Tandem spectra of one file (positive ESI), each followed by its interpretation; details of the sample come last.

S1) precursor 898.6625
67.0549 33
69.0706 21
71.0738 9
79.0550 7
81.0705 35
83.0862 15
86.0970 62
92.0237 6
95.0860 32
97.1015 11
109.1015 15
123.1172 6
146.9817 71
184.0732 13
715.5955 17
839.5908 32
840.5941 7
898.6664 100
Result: Losses from the precursor: C3H9N to 839.5908. Fragments with one fitting formula: 123.1172 C9H15+, 109.1015 C8H13+, 97.1015 C7H13+, 95.0860 C7H11+, 86.0970 C5H12N+, 83.0862 C6H11+, 81.0705 C6H9+. Elutes at 15.7 min.

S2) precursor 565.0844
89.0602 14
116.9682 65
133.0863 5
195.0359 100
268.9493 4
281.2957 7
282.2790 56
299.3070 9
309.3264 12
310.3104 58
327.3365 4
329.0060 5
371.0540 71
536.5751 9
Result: Fragments with one fitting formula: 133.0863 C6H13O3+, 89.0602 C4H9O2+. Elutes at 15.7 min.

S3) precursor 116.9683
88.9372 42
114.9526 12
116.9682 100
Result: Reads as inorganic or metal-containing ion. Elutes at 15.6 min.

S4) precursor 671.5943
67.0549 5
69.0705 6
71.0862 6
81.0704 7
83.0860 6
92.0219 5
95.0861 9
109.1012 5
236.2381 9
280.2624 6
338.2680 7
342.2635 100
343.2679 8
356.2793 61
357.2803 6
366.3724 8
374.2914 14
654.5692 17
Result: Losses from the precursor: NH3 to 654.5692. Fragments with one fitting formula: 109.1012 C8H13+, 95.0861 C7H11+, 83.0860 C6H11+, 81.0704 C6H9+, 71.0862 C5H11+, 69.0705 C5H9+. Elutes at 15.7 min.

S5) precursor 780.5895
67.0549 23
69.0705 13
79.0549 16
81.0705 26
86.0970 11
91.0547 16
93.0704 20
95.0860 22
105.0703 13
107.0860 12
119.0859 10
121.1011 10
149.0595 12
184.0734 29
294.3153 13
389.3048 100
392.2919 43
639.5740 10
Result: The ion is C45H83NO7P+. Elutes at 15.7 min.

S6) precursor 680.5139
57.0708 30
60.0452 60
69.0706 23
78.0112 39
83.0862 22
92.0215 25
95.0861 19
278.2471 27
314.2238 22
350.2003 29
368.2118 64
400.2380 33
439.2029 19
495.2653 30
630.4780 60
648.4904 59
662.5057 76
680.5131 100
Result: Losses from the precursor: H2O to 662.5057, CH4O to 648.4904. Fragments with one fitting formula: 95.0861 C7H11+, 83.0862 C6H11+, 69.0706 C5H9+. Elutes at 15.7 min.

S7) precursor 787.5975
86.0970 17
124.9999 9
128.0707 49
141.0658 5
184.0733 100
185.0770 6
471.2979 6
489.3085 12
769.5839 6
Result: Fragment formulas: 184.0733 C5H15NO4P+, 141.0658 C6H9N2O2+, 128.0707 C6H10NO2+, 124.9999 C2H6O4P+, 86.0970 C5H12N+. Ion C43H84N2O8P+, likely [M+NH4]+ of C43H80NO8P; structure open. Elutes at 15.7 min.

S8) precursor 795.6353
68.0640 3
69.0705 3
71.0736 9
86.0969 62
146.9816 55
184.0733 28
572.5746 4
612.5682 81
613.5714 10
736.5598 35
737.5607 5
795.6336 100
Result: Fragment formulas: 572.5746 C37H75NNaO+, 86.0969 C5H12N+, 69.0705 C5H9+. The ion is C44H89N2NaO6P+. Elutes at 15.7 min.

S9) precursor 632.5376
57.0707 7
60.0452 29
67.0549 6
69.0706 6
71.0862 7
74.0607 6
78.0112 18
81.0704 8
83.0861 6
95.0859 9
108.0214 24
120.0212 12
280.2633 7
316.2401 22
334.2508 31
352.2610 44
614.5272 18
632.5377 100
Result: Fragments with one fitting formula: 95.0859 C7H11+, 83.0861 C6H11+, 81.0704 C6H9+, 74.0607 C3H8NO+, 71.0862 C5H11+. Elutes at 15.7 min.

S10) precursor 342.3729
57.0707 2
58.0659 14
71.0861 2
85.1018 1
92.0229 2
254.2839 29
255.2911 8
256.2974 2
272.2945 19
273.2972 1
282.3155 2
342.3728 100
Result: Peaks explained: 282.3155 C19H40N+, 71.0861 C5H11+, 58.0659 C3H8N+, 57.0707 C4H9+. The ion is C22H48NO+. Elutes at 15.7 min.

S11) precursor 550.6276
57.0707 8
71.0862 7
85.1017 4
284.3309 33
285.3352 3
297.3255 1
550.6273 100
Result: Assigned ions: 85.1017 C6H13+, 71.0862 C5H11+, 57.0707 C4H9+. The ion is C38H80N+. Elutes at 15.7 min.

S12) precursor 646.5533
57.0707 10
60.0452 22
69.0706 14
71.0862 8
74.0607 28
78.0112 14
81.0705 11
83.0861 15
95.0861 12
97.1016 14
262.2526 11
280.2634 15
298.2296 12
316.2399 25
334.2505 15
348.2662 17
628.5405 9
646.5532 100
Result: Fragments with one fitting formula: 97.1016 C7H13+, 95.0861 C7H11+, 83.0861 C6H11+, 81.0705 C6H9+, 74.0607 C3H8NO+, 71.0862 C5H11+. Elutes at 15.7 min.

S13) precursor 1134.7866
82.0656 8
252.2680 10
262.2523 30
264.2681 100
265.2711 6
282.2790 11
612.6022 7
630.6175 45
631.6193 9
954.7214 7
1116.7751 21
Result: The ion is C60H112NO18+. Elutes at 15.7 min.

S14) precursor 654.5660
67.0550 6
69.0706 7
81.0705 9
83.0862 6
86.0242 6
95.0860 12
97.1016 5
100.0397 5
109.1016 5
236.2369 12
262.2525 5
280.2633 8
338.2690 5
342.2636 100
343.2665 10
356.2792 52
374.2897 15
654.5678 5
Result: Ion formula probably C39H76NO6+. This scan alone may not settle the call. Elutes at 15.7 min.

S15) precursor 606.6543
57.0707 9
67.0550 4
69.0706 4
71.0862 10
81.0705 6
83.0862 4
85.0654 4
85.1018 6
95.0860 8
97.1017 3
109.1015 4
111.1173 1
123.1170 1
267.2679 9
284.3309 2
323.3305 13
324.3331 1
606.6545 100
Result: Fragments with one fitting formula: 123.1170 C9H15+, 109.1015 C8H13+, 97.1017 C7H13+, 95.0860 C7H11+, 85.1018 C6H13+, 85.0654 C5H9O+, 83.0862 C6H11+, 81.0705 C6H9+. Elutes at 15.7 min.

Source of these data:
Source: Homo sapiens
MS platform: Q-Exactive MS
Study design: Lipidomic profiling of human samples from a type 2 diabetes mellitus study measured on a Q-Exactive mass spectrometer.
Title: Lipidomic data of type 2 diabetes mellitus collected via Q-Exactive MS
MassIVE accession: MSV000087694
